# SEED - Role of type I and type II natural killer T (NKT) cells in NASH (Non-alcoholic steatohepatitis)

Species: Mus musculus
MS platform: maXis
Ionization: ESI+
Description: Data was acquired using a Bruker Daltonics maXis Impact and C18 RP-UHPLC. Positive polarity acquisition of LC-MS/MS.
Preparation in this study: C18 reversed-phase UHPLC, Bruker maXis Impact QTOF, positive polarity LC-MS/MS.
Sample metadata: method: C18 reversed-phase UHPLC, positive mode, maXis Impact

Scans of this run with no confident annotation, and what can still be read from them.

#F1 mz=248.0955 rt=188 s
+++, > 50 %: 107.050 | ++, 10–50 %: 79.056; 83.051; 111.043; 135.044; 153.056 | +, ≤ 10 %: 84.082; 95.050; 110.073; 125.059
Tentative composition C10H18NO4S+.
Peaks:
- 153.056: C8H9O3+ (loss of C2H9NOS)
- 135.044: C8H7O2+ (loss of C2H11NO2S)
- 111.043: C6H7O2+ (loss of C4H11NO2S)
- 107.050: C7H7O+ (loss of C3H11NO3S)
- 95.050: C6H7O+ (loss of C4H11NO3S)

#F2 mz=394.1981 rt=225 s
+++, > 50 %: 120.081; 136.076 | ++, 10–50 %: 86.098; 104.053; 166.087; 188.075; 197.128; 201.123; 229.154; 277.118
Likely Glu-Val-Phe, CC(C)C(NC(=O)C(N)CCC(=O)O)C(=O)NC(Cc1ccccc1)C(=O)O or a close isomer (C19H27N3O6, [M+H]+).
Chance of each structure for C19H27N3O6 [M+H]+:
- 6% Glu-Val-Phe, CC(C)C(NC(=O)C(N)CCC(=O)O)C(=O)NC(Cc1ccccc1)C(=O)O
- 4% Glu-Phe-Val, CC(C)C(NC(=O)C(Cc1ccccc1)NC(=O)C(N)CCC(=O)O)C(=O)O
- 90% none of these
Peaks:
- 277.118: C14H17N2O4+ (loss of C5H11NO2)
- 197.128: C10H17N2O2+ (loss of C9H11NO4)
- 166.087: C9H12NO2+
- 136.076: C8H10NO+
- 120.081: C8H10N+

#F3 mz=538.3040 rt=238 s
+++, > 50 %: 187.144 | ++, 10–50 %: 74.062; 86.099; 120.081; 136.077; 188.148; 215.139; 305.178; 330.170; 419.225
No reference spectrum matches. Formula: undetermined. By mass alone: 136.077 C8H10NO+, 120.081 C8H10N+.

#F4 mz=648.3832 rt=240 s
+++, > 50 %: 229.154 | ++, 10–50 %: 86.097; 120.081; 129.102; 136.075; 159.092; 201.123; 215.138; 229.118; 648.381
Tentative composition C28H58NO15+. This scan alone may not settle the call. Some main peaks are unassigned, so the spectrum may be mixed.

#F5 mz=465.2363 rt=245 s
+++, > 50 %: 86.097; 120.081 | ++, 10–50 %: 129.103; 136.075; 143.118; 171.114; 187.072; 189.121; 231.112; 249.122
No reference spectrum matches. Formula: undetermined. By mass alone: 171.114 C8H15N2O2+, 129.103 C6H13N2O+, 120.081 C8H10N+.

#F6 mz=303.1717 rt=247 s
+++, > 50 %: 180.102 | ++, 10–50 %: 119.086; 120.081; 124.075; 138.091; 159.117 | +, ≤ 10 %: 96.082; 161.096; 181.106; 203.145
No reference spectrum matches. Formula candidates: C17H23N2O3+ 0.09. By mass alone: 159.117 C12H15+, 120.081 C8H10N+, 119.086 C9H11+, 96.082 C6H10N+.

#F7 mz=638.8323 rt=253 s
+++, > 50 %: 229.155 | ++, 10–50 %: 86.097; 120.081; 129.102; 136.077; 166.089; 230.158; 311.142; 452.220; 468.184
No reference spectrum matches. Formula: undetermined. By mass alone: 136.077 C8H10NO+, 129.102 C6H13N2O+, 120.081 C8H10N+, 86.097 C5H12N+.

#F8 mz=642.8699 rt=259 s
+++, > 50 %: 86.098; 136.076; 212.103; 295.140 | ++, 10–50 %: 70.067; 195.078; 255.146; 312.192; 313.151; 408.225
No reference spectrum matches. Formula: undetermined. By mass alone: 136.076 C8H10NO+.

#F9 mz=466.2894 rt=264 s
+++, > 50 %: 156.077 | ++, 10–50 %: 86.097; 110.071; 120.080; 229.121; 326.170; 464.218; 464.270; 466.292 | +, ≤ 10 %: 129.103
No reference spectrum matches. Formula: undetermined. By mass alone: 156.077 C6H10N3O2+, 129.103 C6H13N2O+, 120.080 C8H10N+, 110.071 C5H8N3+, 86.097 C5H12N+.

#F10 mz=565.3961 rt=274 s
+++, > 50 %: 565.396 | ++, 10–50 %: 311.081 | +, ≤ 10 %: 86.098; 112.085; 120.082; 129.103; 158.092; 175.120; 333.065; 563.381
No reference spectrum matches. Formula: undetermined.

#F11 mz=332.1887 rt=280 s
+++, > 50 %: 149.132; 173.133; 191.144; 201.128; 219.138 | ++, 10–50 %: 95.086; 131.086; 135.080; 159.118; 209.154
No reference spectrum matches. Formula candidates: C16H30NO4S+ 0.45. By mass alone: 173.133 C13H17+, 159.118 C12H15+, 131.086 C10H11+, 95.086 C7H11+.

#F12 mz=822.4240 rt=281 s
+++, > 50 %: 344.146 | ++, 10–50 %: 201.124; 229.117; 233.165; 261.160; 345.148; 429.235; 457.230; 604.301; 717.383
Likely formula C38H59N7O13 ([M+H]+, ion C38H60N7O13+).
Peaks:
- 717.383: C35H53N6O10+ (loss of C3H7NO3)
- 604.301: C29H42N5O9+
- 261.160: C15H21N2O2+
- 233.165: C14H21N2O+
- 229.117: C8H15N5O3+•
- 201.124: C9H17N2O3+

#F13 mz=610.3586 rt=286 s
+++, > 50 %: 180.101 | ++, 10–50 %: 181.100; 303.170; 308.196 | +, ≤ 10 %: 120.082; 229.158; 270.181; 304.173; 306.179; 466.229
Tentative composition C33H48N5O6+. This ion alone may not settle the call.
Peaks:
- 308.196: C16H26N3O3+
- 270.181: C13H24N3O3+
- 180.101: C10H14NO2+
- 120.082: C8H10N+

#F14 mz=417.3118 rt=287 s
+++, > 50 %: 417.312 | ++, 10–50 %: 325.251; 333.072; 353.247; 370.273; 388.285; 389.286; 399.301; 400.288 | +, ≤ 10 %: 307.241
Tentative composition C25H41N2O3+.
Peaks:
- 417.312: C25H41N2O3+ precursor
- 399.301: C25H39N2O2+ (loss of H2O)
- 388.285: C24H38NO3+ (loss of CH3N)
- 370.273: C24H36NO2+ (loss of CH5NO)
- 353.247: C24H33O2+ (loss of CH8N2O)

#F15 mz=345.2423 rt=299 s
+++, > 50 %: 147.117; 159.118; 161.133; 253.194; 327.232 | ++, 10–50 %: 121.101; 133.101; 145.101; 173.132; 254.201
Composition C22H33O3+; not identified further.
Chance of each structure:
- 17% Dinorhyocholic acid, CC(C(=O)O)C1CCC2C3C(O)C(O)C4CC(O)CCC4(C)C3CCC12C as [M+H-2H2O]+
- 9% CC1C(=O)OC2CC3C4CCC5CC6OC6CC5(C)C4CCC3(C)C21 as [M+H]+
- 7% CC1C(=O)OC2CC3C4CCC5CC(O)C(O)CC5(C)C4CCC3(C)C21 as [M+H-H2O]+
- 4% CC(C(=O)O)C1CCC2C3CC(=O)C45CC4CCC5(C)C3CCC12C as [M+H]+
- 4% CC1C(=O)OC2CC3C4CCC5CC(=O)CCC5(C)C4CCC3(C)C21 as [M+H]+
- 59% none of these
Peaks:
- 327.232: C22H31O2+ (loss of H2O)
- 173.132: C13H17+ (loss of C9H16O3)
- 161.133: C12H17+ (loss of C10H16O3)
- 159.118: C12H15+ (loss of C10H18O3)
- 147.117: C11H15+ (loss of C11H18O3)
- 145.101: C11H13+
- 133.101: C10H13+
- 121.101: C9H13+

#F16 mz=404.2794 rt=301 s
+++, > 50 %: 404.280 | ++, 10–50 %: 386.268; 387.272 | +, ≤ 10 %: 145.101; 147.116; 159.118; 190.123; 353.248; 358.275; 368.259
Composition C24H38NO4+; not identified further. This scan alone may not settle the call.

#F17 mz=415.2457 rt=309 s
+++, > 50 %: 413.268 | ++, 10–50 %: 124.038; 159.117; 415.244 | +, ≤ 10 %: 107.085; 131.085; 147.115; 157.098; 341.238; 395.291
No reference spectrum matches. Formula: undetermined. By mass alone: 159.117 C12H15+, 131.085 C10H11+.

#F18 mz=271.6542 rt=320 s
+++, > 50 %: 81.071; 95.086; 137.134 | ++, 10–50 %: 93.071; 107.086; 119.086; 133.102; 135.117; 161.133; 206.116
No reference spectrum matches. Formula: undetermined.

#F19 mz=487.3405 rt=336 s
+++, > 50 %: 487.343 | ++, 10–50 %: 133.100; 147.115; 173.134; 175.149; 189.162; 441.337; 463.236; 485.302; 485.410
Tentative composition C30H47O5+.

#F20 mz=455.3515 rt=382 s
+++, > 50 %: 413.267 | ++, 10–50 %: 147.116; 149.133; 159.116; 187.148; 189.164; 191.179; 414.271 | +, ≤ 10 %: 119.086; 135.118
Likely formula C30H46O3 ([M+H]+, ion C30H47O3+). Some main peaks are unassigned, so the spectrum may be mixed.

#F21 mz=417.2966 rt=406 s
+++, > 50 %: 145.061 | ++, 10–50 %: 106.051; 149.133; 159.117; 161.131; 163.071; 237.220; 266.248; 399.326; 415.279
Likely formula C21H40N2O6 ([M+H]+, ion C21H41N2O6+). This scan alone may not settle the call.
Chance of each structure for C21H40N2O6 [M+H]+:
- 12% CCCCCCCCCCCCCC(O)CC(=O)NCC(=O)NC(CO)C(=O)O (in silico)
- 5% CC(C)CCCCCCCCCCC(O)CC(=O)NCC(=O)NC(CO)C(=O)O (in silico)
- 83% none of these
Peaks:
- 266.248: C17H32NO+ (loss of C4H9NO5)
- 163.071: C5H11N2O4+
- 159.117: C12H15+
- 149.133: C11H17+
- 145.061: C5H9N2O3+
- 106.051: C3H8NO3+

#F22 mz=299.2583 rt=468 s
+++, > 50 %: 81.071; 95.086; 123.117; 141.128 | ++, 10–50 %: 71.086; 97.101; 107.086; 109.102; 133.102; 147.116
Composition C18H35O3+; not identified further.
Peaks:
- 147.116: C11H15+ (loss of C7H20O3)
- 141.128: C9H17O+ (loss of C9H18O2)
- 123.117: C9H15+ (loss of C9H20O3)
- 109.102: C8H13+ (loss of C10H22O3)
- 107.086: C8H11+ (loss of C10H24O3)
- 97.101: C7H13+
- 95.086: C7H11+
- 71.086: C5H11+

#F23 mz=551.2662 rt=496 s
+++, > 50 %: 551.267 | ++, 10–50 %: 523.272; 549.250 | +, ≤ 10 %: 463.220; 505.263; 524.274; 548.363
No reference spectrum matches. Formula: undetermined. Losses from the precursor: CO to 523.272, CH2O2 to 505.263.

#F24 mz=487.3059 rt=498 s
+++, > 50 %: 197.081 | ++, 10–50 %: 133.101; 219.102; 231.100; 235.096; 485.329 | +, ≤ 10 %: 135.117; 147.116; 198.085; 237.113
Tentative composition C29H43O6+.
Peaks:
- 237.113: C13H17O4+
- 219.102: C13H15O3+
- 197.081: C10H13O4+
- 135.117: C10H15+
- 133.101: C10H13+

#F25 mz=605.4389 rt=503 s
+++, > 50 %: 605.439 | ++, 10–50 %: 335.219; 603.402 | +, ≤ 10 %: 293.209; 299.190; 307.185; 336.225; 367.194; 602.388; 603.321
Tentative composition C34H62NaO7+.

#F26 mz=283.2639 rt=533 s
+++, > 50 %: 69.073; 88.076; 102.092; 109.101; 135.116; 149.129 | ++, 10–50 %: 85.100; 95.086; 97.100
Tentative composition C18H35O2+. This scan alone may not settle the call. Some main peaks are unassigned, so the spectrum may be mixed.
